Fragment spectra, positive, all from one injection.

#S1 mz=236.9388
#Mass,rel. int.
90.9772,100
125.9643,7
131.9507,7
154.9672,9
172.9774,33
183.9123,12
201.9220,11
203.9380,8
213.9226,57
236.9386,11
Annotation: Likely inorganic or metal-containing ion. Confidence 0.80. RT = 3.7 min

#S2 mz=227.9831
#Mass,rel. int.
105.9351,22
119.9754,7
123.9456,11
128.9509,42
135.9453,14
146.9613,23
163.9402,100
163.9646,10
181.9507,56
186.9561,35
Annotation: Likely inorganic or metal-containing ion. Confidence 0.80. RT = 3.8 min

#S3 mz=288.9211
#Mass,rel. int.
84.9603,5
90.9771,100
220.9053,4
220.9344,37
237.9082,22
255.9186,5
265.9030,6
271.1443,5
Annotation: Likely inorganic or metal-containing ion. Confidence 0.80. RT = 3.8 min

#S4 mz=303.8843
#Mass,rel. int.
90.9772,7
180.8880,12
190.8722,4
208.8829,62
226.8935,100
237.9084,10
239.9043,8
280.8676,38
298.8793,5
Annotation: Likely inorganic or metal-containing ion. Confidence 0.80. RT = 3.8 min

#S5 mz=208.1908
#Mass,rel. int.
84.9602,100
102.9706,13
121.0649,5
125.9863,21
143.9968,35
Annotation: Best ion formula, uncertain: C10H26NO3+. This spectrum alone may not be enough to confirm it. Some main peaks are unassigned, so the spectrum may be mixed. RT = 3.8 min

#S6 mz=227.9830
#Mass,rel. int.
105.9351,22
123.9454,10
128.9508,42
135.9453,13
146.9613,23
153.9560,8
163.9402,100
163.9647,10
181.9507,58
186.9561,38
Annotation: Likely inorganic or metal-containing ion. Confidence 0.80. RT = 3.9 min

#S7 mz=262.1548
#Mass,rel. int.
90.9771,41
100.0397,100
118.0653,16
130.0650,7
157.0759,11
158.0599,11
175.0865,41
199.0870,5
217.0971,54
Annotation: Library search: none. No formula scored well. Losses from the precursor: C2H7N to 217.0971. Small ions: 157.0759 C10H9N2+, 130.0650 C9H8N+, 118.0653 C8H8N+, 100.0397 C4H6NO2+. RT = 3.9 min

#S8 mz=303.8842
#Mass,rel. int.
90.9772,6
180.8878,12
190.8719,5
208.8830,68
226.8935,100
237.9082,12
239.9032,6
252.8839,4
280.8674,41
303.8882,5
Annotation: Likely inorganic or metal-containing ion. Confidence 0.80. RT = 3.9 min

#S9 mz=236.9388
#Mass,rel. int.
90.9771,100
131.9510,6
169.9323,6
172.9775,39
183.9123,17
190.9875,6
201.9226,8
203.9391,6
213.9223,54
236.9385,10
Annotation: Likely inorganic or metal-containing ion. Confidence 0.80. RT = 3.9 min

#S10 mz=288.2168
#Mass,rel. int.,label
95.0858,8,C7H11+
133.0651,8,C9H9O+
147.1170,8,C11H15+
161.1326,51,C12H17+
189.1273,12,C13H17O+ (C2H13NO3 lost)
195.1382,8,C12H19O2+ (C3H11NO2 lost)
197.1535,14,C12H21O2+ (C3H9NO2 lost)
207.1379,51,C13H19O2+ (C2H11NO2 lost)
225.1484,100,C13H21O3+ (C2H9NO lost)
288.2161,29,precursor
Annotation: Ion C15H30NO4+, likely [M+NH4]+ of C15H26O4; structure open. Confidence 0.87. RT = 3.9 min

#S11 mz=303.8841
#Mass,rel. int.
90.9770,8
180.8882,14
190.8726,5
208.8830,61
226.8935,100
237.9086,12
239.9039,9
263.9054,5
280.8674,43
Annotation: Likely inorganic or metal-containing ion. Confidence 0.80. RT = 4.0 min

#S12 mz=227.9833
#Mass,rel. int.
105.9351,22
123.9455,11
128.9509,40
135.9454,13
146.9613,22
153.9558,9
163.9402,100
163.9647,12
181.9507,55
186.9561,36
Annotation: Likely inorganic or metal-containing ion. Confidence 0.80. RT = 4.0 min

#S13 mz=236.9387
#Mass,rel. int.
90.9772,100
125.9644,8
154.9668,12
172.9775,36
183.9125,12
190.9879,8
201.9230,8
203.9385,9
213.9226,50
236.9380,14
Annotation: Likely inorganic or metal-containing ion. Confidence 0.80. RT = 4.0 min

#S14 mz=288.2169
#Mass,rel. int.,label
119.0855,6,C9H11+
133.0649,8,C9H9O+
161.1325,46,C12H17+
179.1429,8,C12H19O+
189.1275,13,C13H17O+ (C2H13NO3 lost)
197.1537,14,C12H21O2+ (C3H9NO2 lost)
207.1380,35,C13H19O2+ (C2H11NO2 lost)
225.1485,100,C13H21O3+ (C2H9NO lost)
243.1590,9,C13H23O4+ (C2H7N lost)
288.2171,15,precursor
Annotation: Ion C15H30NO4+, likely [M+NH4]+ of C15H26O4; structure open. Confidence 0.88. RT = 4.0 min

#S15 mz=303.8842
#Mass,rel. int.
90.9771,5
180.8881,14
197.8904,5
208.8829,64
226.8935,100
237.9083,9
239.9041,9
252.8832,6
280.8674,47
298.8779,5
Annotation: Likely inorganic or metal-containing ion. Confidence 0.80. RT = 4.1 min

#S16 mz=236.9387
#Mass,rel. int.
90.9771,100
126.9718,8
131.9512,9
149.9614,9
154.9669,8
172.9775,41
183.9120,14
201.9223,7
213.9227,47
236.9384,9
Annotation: Likely inorganic or metal-containing ion. Confidence 0.80. RT = 4.1 min

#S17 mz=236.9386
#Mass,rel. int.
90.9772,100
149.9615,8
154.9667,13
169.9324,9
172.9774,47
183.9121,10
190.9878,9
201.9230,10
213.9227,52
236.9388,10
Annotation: Likely inorganic or metal-containing ion. Confidence 0.80. RT = 4.2 min

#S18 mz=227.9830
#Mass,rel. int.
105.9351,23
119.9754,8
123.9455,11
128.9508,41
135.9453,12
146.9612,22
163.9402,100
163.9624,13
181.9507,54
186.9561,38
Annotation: Likely inorganic or metal-containing ion. Confidence 0.80. RT = 4.2 min

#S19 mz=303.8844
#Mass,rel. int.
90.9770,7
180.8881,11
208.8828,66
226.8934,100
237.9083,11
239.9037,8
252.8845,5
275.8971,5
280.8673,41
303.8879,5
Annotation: Likely inorganic or metal-containing ion. Confidence 0.80. RT = 4.2 min

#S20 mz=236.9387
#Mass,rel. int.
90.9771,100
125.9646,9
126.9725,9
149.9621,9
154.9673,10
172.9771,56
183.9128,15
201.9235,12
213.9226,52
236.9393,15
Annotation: Likely inorganic or metal-containing ion. Confidence 0.80. RT = 4.2 min

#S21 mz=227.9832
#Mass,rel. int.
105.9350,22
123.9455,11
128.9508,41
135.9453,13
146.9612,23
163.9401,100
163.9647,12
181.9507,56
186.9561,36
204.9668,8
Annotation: Likely inorganic or metal-containing ion. Confidence 0.80. RT = 4.3 min

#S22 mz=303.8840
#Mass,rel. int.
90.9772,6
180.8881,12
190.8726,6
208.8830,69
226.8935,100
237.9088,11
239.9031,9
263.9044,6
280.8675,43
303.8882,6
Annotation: Likely inorganic or metal-containing ion. Confidence 0.80. RT = 4.3 min

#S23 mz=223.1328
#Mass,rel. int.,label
87.0446,35,C4H7O2+
96.9723,41,
105.0703,29,C8H9+
112.9670,73,
135.1169,31,C10H15+ (C3H4O3 lost)
140.9615,94,
145.1012,42,C11H13+ (C2H6O3 lost)
158.9722,100,
163.1115,85,C11H15O+ (C2H4O2 lost)
223.1308,25,precursor
Annotation: Composition C13H19O3+; not identified further. Confidence 0.98. RT = 4.3 min.
Possible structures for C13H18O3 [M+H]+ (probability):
  CC(=O)OC1CCCC2=CC(=O)CCC21C, p=14%
  COC(=O)C12CCCCC1=CC(=O)CC2C, p=12%
  COC(=O)C12CCC3(C)C(C1)C(=O)C(C)C23, p=11%
  CC=CC1CCC2(C(=O)OC)CCC1C2=O, p=4%
  something else, p=59%

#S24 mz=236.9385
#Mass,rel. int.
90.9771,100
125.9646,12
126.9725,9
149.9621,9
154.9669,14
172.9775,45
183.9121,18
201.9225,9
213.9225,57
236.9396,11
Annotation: Likely inorganic or metal-containing ion. Confidence 0.80. RT = 4.3 min

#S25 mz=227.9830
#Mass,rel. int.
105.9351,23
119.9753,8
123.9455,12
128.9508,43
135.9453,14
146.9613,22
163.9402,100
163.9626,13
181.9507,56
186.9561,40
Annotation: Likely inorganic or metal-containing ion. Confidence 0.80. RT = 4.4 min

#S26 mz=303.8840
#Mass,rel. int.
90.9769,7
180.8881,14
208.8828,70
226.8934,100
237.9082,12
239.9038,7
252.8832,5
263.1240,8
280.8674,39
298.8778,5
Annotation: Likely inorganic or metal-containing ion. Confidence 0.80. RT = 4.4 min

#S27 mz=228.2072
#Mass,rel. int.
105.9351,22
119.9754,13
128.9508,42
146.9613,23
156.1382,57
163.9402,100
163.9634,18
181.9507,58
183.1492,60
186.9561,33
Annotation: Likely inorganic or metal-containing ion. Confidence 0.80. RT = 4.5 min

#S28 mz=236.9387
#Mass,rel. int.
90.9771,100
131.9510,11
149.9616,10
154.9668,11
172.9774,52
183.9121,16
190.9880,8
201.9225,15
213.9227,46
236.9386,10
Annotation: Likely inorganic or metal-containing ion. Confidence 0.80. RT = 4.5 min

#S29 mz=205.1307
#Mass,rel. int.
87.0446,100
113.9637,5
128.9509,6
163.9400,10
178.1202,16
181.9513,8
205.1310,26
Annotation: Likely inorganic or metal-containing ion. A better scan would help confirm this. Confidence 0.78. RT = 4.6 min

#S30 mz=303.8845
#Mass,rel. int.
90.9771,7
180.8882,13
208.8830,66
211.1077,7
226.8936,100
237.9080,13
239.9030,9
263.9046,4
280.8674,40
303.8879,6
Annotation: Likely inorganic or metal-containing ion. Confidence 0.80. RT = 4.6 min

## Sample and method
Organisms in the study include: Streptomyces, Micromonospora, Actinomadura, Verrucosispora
MS platform: Q Exactive
This injection: time: 7 days; material: bacterial culture crude extract; strain: PTE-035; medium: medium A1; extract: ethyl acetate; method: Q Exactive, C18, positive mode
Project: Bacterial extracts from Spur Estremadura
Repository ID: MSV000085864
